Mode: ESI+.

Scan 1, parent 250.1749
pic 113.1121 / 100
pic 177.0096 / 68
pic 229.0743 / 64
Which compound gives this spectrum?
Ion formula C13H25NNaO2+; adduct and structure open. Another ion of the same compound would help confirm this. Retention time: 273 s.

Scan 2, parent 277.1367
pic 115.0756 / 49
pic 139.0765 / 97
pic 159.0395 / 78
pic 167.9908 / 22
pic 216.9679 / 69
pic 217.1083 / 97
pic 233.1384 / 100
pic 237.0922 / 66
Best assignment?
Tentative formulas, best first: C11H21N2O6+ 0.42. Retention time: 273 s.

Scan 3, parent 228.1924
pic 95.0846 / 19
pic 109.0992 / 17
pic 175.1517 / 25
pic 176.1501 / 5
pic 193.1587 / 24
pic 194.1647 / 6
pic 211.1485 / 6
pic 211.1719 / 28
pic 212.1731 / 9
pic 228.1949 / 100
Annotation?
Ion formula probably C13H26NO2+. Retention time: 277 s.

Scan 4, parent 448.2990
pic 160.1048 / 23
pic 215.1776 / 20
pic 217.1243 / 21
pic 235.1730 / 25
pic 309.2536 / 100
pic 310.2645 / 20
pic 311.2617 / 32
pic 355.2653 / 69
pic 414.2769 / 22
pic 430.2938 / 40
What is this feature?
Ion formula probably C26H42NO5+. Retention time: 278 s.

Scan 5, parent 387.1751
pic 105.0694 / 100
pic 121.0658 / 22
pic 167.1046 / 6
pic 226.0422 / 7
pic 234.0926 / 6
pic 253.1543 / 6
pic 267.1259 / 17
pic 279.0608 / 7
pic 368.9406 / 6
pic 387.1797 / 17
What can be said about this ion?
Likely formula C22H26O6 ([M+H]+, ion C22H27O6+). This scan alone may not settle the call. Confidence 0.85. Retention time: 291 s.
Peak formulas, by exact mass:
- 387.1797: C22H27O6+ precursor
- 267.1259: C14H19O5+
- 121.0658: C8H9O+
- 105.0694: C8H9+
Ranked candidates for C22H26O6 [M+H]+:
- Cc1ccc(C2OC3COC(c4ccc(C)cc4)OC3C(C(O)CO)O2)cc1 0.46
- Cc1ccc(C2OCC(C3OC(c4ccc(C)cc4)OC3C(O)CO)O2)cc1 0.05
- Cc1ccc(C2OCC(C(O)C(O)C3COC(c4ccc(C)cc4)O3)O2)cc1 0.03
- none of these 0.46

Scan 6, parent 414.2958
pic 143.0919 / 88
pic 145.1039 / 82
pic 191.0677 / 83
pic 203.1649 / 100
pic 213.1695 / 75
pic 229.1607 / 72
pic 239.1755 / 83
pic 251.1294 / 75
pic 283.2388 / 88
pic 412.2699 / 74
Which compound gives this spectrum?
Ion formula probably C26H40NO3+. Possibly formed in the source. Retention time: 296 s.

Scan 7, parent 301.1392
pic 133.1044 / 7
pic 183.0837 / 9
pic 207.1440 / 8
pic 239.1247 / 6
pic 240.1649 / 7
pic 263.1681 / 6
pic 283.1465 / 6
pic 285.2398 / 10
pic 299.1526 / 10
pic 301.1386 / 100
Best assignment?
Ion formula C16H22NaO4+; adduct and structure open. Another ion of the same compound would help confirm this. Retention time: 375 s.

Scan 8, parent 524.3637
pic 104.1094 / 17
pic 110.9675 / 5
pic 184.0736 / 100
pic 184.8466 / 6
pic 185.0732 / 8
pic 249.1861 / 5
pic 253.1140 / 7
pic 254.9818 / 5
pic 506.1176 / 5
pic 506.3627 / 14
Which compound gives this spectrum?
Ion formula C26H55NO7P+; adduct and structure open. Class: Glycerophospholipids. This scan alone may not settle the call. Confidence 0.98. Retention time: 390 s.
Peak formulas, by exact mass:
- 506.3627: C26H53NO6P+ loss of H2O
- 249.1861: C16H25O2+
- 184.0736: C5H15NO4P+

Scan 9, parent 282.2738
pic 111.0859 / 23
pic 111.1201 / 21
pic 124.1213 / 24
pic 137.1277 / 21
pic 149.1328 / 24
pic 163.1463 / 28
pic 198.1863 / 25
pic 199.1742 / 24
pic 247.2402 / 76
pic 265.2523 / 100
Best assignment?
Precursor loses H2O + NH3 to 247.2402. Retention time: 434 s.

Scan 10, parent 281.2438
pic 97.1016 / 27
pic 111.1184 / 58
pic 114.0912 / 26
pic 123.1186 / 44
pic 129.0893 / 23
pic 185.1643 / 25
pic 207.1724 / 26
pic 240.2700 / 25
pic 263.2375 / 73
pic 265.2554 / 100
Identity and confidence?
Ion formula probably C18H33O2+. Much of the strong signal is not assigned to this ion. Retention time: 435 s.

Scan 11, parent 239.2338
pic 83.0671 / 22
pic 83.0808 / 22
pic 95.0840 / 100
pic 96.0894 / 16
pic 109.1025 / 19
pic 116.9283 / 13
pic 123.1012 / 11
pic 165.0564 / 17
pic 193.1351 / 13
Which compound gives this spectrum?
Ion formula C16H31O+; adduct and structure open. This scan alone may not settle the call. Much of the strong signal is not assigned to this ion. Retention time: 452 s.

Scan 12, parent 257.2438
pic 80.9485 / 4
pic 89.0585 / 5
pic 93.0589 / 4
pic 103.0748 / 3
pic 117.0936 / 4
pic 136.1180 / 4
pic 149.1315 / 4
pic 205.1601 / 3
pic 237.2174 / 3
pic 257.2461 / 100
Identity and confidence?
Ion formula C16H33O2+; adduct and structure open. This scan alone may not settle the call. Retention time: 453 s.

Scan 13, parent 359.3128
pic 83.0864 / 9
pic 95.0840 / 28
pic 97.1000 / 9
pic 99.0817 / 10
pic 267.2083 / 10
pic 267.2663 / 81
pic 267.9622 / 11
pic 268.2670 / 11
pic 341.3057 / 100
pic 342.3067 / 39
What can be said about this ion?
Tentatively the lipid MG 18:0 (C21H42O4, [M+H]+). This scan alone may not settle the call. Confidence 0.60. Retention time: 463 s.
Peak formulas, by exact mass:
- 341.3057: C21H41O3+ loss of H2O
- 267.2663: C18H35O+ loss of C3H8O3
- 99.0817: C6H11O+
- 97.1000: C7H13+
- 83.0864: C6H11+

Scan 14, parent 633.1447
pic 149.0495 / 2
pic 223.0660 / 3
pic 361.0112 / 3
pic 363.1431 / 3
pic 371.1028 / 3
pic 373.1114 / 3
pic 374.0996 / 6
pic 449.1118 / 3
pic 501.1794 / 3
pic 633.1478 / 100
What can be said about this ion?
Ion formula probably C27H30NaO16+. This scan alone may not settle the call. Confidence 0.76. Retention time: 482 s.

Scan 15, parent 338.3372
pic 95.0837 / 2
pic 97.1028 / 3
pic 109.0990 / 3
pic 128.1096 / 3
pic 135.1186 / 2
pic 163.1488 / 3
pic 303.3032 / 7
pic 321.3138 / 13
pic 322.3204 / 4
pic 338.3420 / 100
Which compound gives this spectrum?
Probably FA 22:1 amide, C22H43NO, as [M+H]+. Confidence 0.76. Retention time: 498 s.
Peak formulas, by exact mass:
- 338.3420: C22H44NO+ precursor
- 321.3138: C22H41O+ loss of NH3
- 303.3032: C22H39+ loss of H2O + NH3
- 163.1488: C12H19+
- 135.1186: C10H15+
- 97.1028: C7H13+

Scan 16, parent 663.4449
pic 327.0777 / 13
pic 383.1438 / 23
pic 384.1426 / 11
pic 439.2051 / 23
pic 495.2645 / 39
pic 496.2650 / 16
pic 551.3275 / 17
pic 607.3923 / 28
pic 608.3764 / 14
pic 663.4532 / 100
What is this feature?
Likely Tris(2,4-di-tert-butylphenyl)phosphate, CC(C)(C)c1ccc(OP(=O)(Oc2ccc(C(C)(C)C)cc2C(C)(C)C)Oc2ccc(C(C)(C)C)cc2C(C)(C)C)c(C(C)(C)C)c1 (C42H63O4P, [M+H]+). Class: Organic phosphoric acids and derivatives. Confidence 0.80. Retention time: 589 s.
Peak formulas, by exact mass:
- 663.4532: C42H64O4P+ precursor
- 607.3923: C38H56O4P+ loss of C4H8
- 551.3275: C34H48O4P+
- 495.2645: C30H40O4P+
- 439.2051: C26H32O4P+
- 383.1438: C22H24O4P+
- 327.0777: C18H16O4P+
Ranked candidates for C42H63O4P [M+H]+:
- Tris(2,4-di-tert-butylphenyl)phosphate, CC(C)(C)c1ccc(OP(=O)(Oc2ccc(C(C)(C)C)cc2C(C)(C)C)Oc2ccc(C(C)(C)C)cc2C(C)(C)C)c(C(C)(C)C)c1 0.80
- none of these 0.20

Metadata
Instrument: maXis
Run type: blank
Project: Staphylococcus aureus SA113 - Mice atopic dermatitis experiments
Tags: atopic dermatitis, Staphylococcus aureus
Accession: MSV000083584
